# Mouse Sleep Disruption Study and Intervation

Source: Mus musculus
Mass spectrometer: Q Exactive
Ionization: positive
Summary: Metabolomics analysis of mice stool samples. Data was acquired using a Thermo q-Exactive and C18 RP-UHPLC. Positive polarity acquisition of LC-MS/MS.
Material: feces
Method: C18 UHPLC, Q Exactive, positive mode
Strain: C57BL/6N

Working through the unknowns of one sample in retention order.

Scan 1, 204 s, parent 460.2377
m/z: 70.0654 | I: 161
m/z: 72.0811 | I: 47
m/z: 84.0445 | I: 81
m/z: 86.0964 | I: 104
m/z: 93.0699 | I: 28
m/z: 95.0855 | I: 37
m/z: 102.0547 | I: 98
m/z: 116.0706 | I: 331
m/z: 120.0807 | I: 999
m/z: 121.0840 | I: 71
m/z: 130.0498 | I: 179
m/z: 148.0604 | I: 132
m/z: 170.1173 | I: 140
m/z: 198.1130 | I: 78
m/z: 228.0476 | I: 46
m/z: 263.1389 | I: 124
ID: Low-mass fragments fit 130.0498 C5H8NO3+, 116.0706 C5H10NO2+, 102.0547 C4H8NO2+, 86.0964 C5H12N+, 84.0445 C4H6NO+, 70.0654 C4H8N+. Possible markers: 70.0654 (proline immonium). No confident formula. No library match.

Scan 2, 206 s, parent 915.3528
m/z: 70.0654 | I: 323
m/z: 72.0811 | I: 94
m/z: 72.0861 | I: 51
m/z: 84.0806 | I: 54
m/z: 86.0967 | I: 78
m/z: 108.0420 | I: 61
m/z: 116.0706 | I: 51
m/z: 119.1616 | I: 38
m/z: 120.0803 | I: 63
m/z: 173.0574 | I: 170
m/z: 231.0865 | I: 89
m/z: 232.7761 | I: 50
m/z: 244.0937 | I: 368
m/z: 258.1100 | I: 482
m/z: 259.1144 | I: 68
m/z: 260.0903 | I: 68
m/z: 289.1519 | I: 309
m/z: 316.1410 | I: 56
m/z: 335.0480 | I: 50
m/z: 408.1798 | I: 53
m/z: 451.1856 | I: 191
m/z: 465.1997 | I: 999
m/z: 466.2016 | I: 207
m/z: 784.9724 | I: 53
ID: Low-mass fragments fit 116.0706 C5H10NO2+, 86.0967 C5H12N+, 84.0806 C5H10N+, 72.0811 C4H10N+, 70.0654 C4H8N+. Possible markers: 70.0654 (proline immonium). No confident formula. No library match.

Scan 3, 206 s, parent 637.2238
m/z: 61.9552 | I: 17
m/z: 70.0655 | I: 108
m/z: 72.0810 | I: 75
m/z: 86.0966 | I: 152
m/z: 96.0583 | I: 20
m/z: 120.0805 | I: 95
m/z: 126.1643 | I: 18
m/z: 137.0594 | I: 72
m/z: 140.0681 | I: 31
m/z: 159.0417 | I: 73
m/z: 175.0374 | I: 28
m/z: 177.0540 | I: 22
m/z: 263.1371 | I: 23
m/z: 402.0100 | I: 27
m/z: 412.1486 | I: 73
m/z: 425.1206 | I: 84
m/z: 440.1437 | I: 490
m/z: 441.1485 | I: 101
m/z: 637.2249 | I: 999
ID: Low-mass fragments fit 86.0966 C5H12N+, 72.0810 C4H10N+, 70.0655 C4H8N+. Possible markers: 86.0966 (leucine or isoleucine immonium), 70.0655 (proline immonium). No confident formula. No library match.

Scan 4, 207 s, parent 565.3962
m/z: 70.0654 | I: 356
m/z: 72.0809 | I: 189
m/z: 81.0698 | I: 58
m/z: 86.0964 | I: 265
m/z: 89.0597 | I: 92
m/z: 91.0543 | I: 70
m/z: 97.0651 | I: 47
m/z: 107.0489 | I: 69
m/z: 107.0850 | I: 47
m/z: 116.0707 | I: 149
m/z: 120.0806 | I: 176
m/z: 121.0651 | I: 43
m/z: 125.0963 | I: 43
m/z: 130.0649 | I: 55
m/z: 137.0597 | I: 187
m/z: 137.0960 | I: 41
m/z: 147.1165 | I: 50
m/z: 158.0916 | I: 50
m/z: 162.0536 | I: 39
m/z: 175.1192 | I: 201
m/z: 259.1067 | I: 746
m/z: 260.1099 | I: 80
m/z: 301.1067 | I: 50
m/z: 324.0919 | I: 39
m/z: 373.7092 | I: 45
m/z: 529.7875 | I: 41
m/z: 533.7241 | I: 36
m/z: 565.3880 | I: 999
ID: Low-mass fragments fit 158.0916 C6H12N3O2+, 147.1165 C11H15+, 130.0649 C9H8N+, 125.0963 C8H13O+, 121.0651 C8H9O+, 116.0707 C5H10NO2+, 107.0850 C8H11+, 97.0651 C6H9O+, 91.0543 C7H7+, 89.0597 C4H9O2+, 86.0964 C5H12N+, 81.0698 C6H9+, 72.0809 C4H10N+, 70.0654 C4H8N+. Possible markers: 86.0964 (leucine or isoleucine immonium), 70.0654 (proline immonium). Ranked ion formulas (unconfirmed): C28H58N2O7P+ (90% of fragment height). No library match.

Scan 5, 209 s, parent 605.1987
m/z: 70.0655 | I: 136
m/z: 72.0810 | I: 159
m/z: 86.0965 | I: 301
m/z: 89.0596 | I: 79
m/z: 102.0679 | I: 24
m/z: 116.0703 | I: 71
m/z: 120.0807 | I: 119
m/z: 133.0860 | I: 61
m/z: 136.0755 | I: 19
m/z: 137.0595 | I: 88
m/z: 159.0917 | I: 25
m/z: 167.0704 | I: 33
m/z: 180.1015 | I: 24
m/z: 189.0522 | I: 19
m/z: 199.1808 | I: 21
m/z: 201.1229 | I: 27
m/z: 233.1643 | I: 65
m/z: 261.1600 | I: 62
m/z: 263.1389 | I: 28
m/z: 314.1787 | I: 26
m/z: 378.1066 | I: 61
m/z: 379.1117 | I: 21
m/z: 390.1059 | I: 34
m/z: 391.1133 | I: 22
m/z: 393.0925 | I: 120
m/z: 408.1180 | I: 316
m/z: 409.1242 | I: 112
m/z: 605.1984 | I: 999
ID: Low-mass fragments fit 159.0917 C10H11N2+, 133.0860 C6H13O3+, 116.0703 C5H10NO2+, 89.0596 C4H9O2+, 86.0965 C5H12N+, 72.0810 C4H10N+, 70.0655 C4H8N+. Possible markers: 133.0860 (polyethylene glycol unit), 89.0596 (polyethylene glycol unit), 86.0965 (leucine or isoleucine immonium). No confident formula. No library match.

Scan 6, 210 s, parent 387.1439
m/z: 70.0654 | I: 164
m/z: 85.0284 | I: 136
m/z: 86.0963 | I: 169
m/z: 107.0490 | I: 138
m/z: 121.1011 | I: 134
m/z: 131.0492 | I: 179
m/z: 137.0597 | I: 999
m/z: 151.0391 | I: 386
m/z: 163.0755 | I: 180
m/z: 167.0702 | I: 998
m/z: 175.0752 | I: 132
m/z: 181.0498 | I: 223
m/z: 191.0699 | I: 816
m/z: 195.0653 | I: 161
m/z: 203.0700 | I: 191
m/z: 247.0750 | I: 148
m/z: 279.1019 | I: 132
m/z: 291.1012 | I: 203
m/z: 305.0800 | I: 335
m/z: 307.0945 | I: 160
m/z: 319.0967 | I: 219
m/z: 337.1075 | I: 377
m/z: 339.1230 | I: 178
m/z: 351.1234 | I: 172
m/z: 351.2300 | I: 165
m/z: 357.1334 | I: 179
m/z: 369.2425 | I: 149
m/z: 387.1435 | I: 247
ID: Losses from the precursor: CH2O to 357.1334, 2 H2O to 351.1234. Low-mass fragments fit 121.1011 C9H13+, 86.0963 C5H12N+, 85.0284 C4H5O2+, 70.0654 C4H8N+. Possible markers: 86.0963 (leucine or isoleucine immonium), 70.0654 (proline immonium). Ranked ion formulas (unconfirmed): C22H19N4O3+ (96% of fragment height). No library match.

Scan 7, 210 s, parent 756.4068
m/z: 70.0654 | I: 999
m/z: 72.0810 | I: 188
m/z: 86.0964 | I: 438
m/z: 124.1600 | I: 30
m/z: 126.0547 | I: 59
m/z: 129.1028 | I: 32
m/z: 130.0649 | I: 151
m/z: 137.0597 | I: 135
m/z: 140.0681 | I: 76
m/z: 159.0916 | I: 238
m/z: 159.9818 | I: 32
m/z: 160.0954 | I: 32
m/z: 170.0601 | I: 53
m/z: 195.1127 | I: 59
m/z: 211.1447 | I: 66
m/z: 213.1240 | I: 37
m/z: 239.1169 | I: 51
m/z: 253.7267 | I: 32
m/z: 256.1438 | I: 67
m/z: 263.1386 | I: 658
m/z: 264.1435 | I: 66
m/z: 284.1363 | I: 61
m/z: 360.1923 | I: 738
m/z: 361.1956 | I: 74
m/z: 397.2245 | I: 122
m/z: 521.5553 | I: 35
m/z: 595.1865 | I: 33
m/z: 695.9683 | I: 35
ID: Ion C41H54N7O7+, likely [M+H]+ of C41H53N7O7; structure open. Class: Carboxylic acids and derivatives.
Ranked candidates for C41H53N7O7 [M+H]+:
- CCC(C)C(N)C(=O)N1CCCC1C(=O)NC(Cc1c[nH]c2ccccc12)C(=O)N1CCCC1C(=O)NC(Cc1ccccc1)C(=O)N1CCCC1C(=O)O (in silico), p=0.13
- none of these, p=0.87
Assigned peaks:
- 70.0654 C4H8N+
- 72.0810 C4H10N+
- 86.0964 C5H12N+
- 126.0547 C6H8NO2+
- 130.0649 C9H8N+
- 137.0597 C8H9O2+
- 159.0916 C10H11N2+
- 170.0601 C11H8NO+
- 195.1127 C10H15N2O2+
- 211.1447 C11H19N2O2+
- 239.1169 C15H15N2O+
- 256.1438 C15H18N3O+
- 263.1386 C14H19N2O3+

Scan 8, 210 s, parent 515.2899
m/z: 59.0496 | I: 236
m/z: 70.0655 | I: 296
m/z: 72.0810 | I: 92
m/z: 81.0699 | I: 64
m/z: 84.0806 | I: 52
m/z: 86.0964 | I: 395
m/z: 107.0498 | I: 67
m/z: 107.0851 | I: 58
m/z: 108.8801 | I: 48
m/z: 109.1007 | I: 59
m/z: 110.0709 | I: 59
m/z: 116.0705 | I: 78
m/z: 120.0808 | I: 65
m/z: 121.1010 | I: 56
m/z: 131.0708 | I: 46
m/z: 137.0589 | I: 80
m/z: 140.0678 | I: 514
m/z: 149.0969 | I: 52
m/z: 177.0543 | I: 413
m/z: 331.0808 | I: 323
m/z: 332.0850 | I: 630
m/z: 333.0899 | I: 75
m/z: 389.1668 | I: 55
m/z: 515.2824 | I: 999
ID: Low-mass fragments fit 131.0708 C6H11O3+, 121.1010 C9H13+, 116.0705 C5H10NO2+, 110.0709 C5H8N3+, 109.1007 C8H13+, 107.0851 C8H11+, 107.0498 C7H7O+, 86.0964 C5H12N+, 84.0806 C5H10N+, 81.0699 C6H9+, 72.0810 C4H10N+, 70.0655 C4H8N+, 59.0496 C3H7O+. Possible markers: 86.0964 (leucine or isoleucine immonium), 70.0655 (proline immonium). No confident formula. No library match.

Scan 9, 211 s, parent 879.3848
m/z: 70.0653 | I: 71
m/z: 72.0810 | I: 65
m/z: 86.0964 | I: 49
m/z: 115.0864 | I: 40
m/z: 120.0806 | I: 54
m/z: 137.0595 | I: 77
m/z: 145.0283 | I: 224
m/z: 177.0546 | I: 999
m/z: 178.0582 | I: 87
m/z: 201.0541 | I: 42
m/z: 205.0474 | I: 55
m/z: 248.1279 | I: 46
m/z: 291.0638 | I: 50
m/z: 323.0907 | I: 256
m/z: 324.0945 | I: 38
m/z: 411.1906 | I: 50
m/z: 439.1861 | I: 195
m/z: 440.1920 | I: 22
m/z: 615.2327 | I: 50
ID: Low-mass fragments fit 72.0810 C4H10N+, 70.0653 C4H8N+. No confident formula. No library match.

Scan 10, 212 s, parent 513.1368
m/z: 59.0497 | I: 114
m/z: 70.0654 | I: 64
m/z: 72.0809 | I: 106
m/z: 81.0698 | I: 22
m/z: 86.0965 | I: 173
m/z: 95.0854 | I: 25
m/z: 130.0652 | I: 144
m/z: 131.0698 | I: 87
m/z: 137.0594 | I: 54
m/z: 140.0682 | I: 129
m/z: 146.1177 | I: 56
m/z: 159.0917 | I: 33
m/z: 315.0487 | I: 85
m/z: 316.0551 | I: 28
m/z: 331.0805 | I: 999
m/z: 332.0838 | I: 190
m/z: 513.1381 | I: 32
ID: Low-mass fragments fit 146.1177 C7H16NO2+, 130.0652 C9H8N+, 86.0965 C5H12N+, 72.0809 C4H10N+, 70.0654 C4H8N+, 59.0497 C3H7O+. Possible markers: 86.0965 (leucine or isoleucine immonium). No confident formula. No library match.

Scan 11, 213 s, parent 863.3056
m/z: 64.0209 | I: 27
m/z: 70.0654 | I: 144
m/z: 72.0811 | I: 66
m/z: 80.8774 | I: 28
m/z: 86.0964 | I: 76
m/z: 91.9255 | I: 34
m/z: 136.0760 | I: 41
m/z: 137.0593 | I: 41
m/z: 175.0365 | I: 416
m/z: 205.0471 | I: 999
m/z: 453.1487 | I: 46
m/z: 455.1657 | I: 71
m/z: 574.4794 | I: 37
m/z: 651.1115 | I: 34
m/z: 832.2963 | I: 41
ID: Low-mass fragments fit 86.0964 C5H12N+, 72.0811 C4H10N+, 70.0654 C4H8N+. No confident formula. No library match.

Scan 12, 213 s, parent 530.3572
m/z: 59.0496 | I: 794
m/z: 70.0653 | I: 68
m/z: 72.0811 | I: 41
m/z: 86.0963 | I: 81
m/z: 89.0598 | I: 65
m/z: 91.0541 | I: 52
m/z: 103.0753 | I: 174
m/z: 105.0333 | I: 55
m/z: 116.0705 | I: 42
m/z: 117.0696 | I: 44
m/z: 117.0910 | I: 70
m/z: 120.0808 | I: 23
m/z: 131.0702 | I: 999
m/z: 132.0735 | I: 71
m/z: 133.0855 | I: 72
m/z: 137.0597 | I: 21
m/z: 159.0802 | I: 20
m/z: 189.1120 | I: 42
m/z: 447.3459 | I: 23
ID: Low-mass fragments fit 117.0910 C6H13O2+, 91.0541 C7H7+, 89.0598 C4H9O2+, 86.0963 C5H12N+, 70.0653 C4H8N+, 59.0496 C3H7O+. Ranked ion formulas (unconfirmed): C26H54NNaO6P+ (95% of fragment height); C30H48N3O5+ (95% of fragment height). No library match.

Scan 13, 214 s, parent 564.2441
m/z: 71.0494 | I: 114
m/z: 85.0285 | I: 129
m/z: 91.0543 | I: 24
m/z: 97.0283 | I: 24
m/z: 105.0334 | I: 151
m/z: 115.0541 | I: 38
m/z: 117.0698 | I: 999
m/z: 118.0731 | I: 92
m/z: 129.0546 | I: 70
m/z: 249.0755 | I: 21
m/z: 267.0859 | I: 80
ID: [M+NH4]+ of C28H34O11; a weak lead is CC1OC(OCC2OC(OCC=Cc3ccccc3)C(O)C(O)C2OC(=O)c2ccccc2)C(O)C(O)C1O or something close to it. Class: Fatty Acyls.
Ranked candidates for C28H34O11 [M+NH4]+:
- CC1OC(OCC2OC(OCC=Cc3ccccc3)C(O)C(O)C2OC(=O)c2ccccc2)C(O)C(O)C1O, p=0.24
- none of these, p=0.76
Assigned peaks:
- 71.0494 C4H7O+
- 85.0285 C4H5O2+
- 105.0334 C7H5O+
- 117.0698 C9H9+
- 129.0546 C6H9O3+
- 267.0859 C13H15O6+

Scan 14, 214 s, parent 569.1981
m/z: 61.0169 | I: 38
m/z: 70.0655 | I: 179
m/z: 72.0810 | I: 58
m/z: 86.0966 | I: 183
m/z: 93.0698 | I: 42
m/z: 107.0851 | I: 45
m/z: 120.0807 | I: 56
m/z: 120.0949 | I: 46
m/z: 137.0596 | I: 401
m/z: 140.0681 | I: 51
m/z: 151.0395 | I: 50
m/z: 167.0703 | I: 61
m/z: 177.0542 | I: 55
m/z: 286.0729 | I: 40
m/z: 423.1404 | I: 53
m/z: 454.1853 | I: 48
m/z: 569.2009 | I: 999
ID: Losses from the precursor: C6H10O4 to 423.1404. Low-mass fragments fit 107.0851 C8H11+, 93.0698 C7H9+, 86.0966 C5H12N+, 72.0810 C4H10N+, 70.0655 C4H8N+. Possible markers: 86.0966 (leucine or isoleucine immonium), 70.0655 (proline immonium). No confident formula. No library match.

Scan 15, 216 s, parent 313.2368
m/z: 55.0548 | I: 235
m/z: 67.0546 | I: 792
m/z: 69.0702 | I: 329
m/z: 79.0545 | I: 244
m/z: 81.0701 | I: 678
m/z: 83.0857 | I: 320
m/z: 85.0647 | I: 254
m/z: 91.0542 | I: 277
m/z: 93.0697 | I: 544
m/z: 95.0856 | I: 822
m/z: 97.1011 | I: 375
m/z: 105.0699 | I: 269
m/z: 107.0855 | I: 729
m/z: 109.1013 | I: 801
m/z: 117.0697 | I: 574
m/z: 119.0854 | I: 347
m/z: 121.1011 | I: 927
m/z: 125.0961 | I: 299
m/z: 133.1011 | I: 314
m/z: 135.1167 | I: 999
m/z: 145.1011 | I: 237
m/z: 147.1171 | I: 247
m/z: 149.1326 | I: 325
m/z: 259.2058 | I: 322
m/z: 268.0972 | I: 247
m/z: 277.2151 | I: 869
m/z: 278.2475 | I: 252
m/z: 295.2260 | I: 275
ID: Losses from the precursor: H2O to 295.2260, 2 H2O to 277.2151, 3 H2O to 259.2058. Low-mass fragments fit 149.1326 C11H17+, 135.1167 C10H15+, 125.0961 C8H13O+, 121.1011 C9H13+, 109.1013 C8H13+, 107.0855 C8H11+, 105.0699 C8H9+, 97.1011 C7H13+, 95.0856 C7H11+, 93.0697 C7H9+, 91.0542 C7H7+, 83.0857 C6H11+, 81.0701 C6H9+, 79.0545 C6H7+, 69.0702 C5H9+, 67.0546 C5H7+, 55.0548 C4H7+. Possible markers: 91.0542 (benzyl or tropylium). No confident formula. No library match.
